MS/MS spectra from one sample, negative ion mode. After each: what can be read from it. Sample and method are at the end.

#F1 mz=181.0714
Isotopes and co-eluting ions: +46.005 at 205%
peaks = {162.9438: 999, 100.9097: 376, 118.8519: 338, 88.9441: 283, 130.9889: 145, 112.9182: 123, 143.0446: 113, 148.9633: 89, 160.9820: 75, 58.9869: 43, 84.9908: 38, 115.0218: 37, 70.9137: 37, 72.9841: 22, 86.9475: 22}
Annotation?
Ion formula probably C6H13O6-. A better scan would help confirm this. Much of the strong signal is not assigned to this ion. Elutes at 17.9 min. Energy setting: 35.

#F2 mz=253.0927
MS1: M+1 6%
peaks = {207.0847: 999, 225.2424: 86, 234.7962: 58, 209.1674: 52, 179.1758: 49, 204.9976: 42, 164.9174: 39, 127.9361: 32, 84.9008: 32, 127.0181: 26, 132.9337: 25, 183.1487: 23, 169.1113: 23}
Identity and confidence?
Ion formula probably C9H17O8-. Elutes at 18.3 min. Energy setting: 35.

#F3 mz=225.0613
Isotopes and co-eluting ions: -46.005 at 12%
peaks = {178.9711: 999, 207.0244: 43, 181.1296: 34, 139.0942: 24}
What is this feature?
The ion is C7H13O8-. A better scan would help confirm this. Much of the strong signal is not assigned to this ion. Elutes at 19.7 min. Energy setting: 35.

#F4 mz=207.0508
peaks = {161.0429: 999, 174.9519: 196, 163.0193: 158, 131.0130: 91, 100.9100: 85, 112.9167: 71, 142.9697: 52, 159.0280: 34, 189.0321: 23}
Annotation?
The ion is C7H11O7-. Elutes at 19.7 min. Energy setting: 35.

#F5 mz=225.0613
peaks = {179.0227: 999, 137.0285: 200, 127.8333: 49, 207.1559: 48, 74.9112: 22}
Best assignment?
The ion is C7H13O8-. A better scan would help confirm this. Much of the strong signal is not assigned to this ion. Elutes at 18.0 min. Energy setting: 35.

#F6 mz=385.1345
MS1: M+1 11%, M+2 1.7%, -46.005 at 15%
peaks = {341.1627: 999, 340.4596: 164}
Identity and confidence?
The ion is C14H25O12-. This ion alone may not settle the call. Much of the strong signal is not assigned to this ion. Elutes at 19.6 min. Energy setting: 35.

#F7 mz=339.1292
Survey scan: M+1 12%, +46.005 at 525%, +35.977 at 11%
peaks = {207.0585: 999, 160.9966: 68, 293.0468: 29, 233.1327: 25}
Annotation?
The ion is C13H23O10-. A better scan would help confirm this. Much of the strong signal is not assigned to this ion. Elutes at 18.9 min. Energy setting: 35.

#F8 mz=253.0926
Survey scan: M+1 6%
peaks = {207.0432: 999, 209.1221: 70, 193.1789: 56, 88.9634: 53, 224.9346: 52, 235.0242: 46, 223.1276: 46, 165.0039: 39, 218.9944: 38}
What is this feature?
Ion formula probably C9H17O8-. Much of the strong signal is not assigned to this ion. Elutes at 18.9 min. Energy setting: 35.

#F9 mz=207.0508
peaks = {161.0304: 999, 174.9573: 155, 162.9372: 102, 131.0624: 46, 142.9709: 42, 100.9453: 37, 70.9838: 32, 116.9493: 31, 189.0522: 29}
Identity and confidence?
The ion is C7H11O7-. A better scan would help confirm this. Much of the strong signal is not assigned to this ion. Elutes at 18.5 min. Energy setting: 35.

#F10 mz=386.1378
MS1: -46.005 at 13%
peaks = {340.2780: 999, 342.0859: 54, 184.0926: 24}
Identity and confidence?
Ion formula probably C14H25O12-. The selected precursor is its M+1 isotope peak. Elutes at 18.4 min. Energy setting: 35.

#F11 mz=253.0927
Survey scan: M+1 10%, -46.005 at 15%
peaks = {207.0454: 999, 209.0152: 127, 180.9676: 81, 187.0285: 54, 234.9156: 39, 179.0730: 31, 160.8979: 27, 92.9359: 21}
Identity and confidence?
Ion formula probably C9H17O8-. Much of the strong signal is not assigned to this ion. Elutes at 20.0 min. Energy setting: 35.

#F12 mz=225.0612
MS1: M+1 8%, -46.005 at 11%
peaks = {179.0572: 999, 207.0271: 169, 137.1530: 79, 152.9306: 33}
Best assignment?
Ion formula probably C7H13O8-. Elutes at 19.1 min. Energy setting: 35.

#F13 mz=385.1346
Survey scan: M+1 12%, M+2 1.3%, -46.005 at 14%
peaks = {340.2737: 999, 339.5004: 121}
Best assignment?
Ion formula probably C14H25O12-. A better scan would help confirm this. Much of the strong signal is not assigned to this ion. Elutes at 20.0 min. Energy setting: 35.

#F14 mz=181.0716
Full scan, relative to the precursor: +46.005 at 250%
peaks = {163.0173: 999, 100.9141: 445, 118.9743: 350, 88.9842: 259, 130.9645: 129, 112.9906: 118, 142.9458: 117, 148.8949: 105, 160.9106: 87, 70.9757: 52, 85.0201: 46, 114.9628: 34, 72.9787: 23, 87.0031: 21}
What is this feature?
Ion formula probably C6H13O6-. Much of the strong signal is not assigned to this ion. Elutes at 18.5 min. Energy setting: 35.

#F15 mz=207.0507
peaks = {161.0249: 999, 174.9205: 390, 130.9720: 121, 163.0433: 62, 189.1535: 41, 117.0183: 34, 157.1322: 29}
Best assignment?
Ion formula probably C7H11O7-. This ion alone may not settle the call. Much of the strong signal is not assigned to this ion. Elutes at 18.0 min. Energy setting: 35.

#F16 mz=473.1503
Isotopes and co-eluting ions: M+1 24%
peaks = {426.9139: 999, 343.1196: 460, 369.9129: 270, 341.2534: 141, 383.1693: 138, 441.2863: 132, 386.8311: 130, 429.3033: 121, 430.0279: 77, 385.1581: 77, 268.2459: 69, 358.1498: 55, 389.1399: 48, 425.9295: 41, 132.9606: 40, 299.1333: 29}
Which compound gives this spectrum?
Ion formula probably C17H29O15-. A better scan would help confirm this. Much of the strong signal is not assigned to this ion. Elutes at 19.0 min. Energy setting: 35.

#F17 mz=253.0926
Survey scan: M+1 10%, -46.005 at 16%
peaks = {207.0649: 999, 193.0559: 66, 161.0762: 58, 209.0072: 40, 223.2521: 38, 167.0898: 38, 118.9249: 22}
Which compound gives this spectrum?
The ion is C9H17O8-. A better scan would help confirm this. Much of the strong signal is not assigned to this ion. Elutes at 19.4 min. Energy setting: 35.

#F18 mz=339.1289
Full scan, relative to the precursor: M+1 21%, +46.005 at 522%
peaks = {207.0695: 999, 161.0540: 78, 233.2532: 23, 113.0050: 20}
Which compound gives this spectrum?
Ion formula probably C13H23O10-. This ion alone may not settle the call. Much of the strong signal is not assigned to this ion. Elutes at 18.3 min. Energy setting: 35.

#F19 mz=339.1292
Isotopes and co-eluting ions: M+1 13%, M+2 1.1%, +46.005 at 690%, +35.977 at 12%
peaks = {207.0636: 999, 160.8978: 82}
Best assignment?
Ion formula probably C13H23O10-. This ion alone may not settle the call. Much of the strong signal is not assigned to this ion. Elutes at 20.0 min. Energy setting: 35.

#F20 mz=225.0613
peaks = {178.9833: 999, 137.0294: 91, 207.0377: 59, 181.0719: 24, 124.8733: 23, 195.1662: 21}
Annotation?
Ion formula probably C7H13O8-. This ion alone may not settle the call. Much of the strong signal is not assigned to this ion. The spectrum may be mixed. Elutes at 18.5 min. Energy setting: 35.

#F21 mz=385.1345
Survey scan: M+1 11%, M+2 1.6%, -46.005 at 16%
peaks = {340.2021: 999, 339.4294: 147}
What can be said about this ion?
The ion is C14H25O12-. This ion alone may not settle the call. Much of the strong signal is not assigned to this ion. Elutes at 19.5 min. Energy setting: 35.

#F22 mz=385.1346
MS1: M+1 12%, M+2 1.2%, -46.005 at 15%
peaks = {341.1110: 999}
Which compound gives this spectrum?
The ion is C14H25O12-. This ion alone may not settle the call. Elutes at 19.5 min. Energy setting: 35.

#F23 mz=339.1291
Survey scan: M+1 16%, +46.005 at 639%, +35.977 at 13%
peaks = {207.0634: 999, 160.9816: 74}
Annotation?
The ion is C13H23O10-. A better scan would help confirm this. Much of the strong signal is not assigned to this ion. Elutes at 19.4 min. Energy setting: 35.

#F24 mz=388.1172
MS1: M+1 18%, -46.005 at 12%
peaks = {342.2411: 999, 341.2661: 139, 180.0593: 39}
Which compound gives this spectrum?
Ion formula probably C13H23O13-. The selected precursor is its M+1 isotope peak. Elutes at 18.4 min. Energy setting: 35.

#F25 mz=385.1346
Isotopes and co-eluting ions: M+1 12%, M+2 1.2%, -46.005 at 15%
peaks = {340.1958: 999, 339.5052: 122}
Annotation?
The ion is C14H25O12-. This ion alone may not settle the call. Much of the strong signal is not assigned to this ion. Elutes at 19.5 min. Energy setting: 35.

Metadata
Listed for the study as a whole: Petroselinum crispum, blank sample
MS platform: LTQ-FT (Thermo Fisher Scientific)
Sample: treatment: cultivation shelf grown; tissue: root; cultivar: Paramount; organism: Petroselinum crispum
Project: LC-MS analysis of parsley
